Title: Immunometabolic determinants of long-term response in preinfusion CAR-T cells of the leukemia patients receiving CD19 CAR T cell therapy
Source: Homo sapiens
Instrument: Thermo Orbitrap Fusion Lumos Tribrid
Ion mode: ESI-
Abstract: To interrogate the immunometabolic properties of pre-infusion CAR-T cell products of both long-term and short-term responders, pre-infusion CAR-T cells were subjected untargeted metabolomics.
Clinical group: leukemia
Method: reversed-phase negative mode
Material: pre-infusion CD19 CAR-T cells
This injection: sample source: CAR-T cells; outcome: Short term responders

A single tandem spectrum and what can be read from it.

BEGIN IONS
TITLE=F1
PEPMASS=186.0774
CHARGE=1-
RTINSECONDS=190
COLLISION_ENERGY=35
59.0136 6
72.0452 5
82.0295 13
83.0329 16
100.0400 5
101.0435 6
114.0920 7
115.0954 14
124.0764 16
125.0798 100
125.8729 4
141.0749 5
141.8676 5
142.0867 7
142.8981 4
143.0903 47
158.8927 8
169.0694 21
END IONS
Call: Composition C8H12NO4-; not identified further. A better scan would help confirm this. Much of the strong signal is not assigned to this ion.
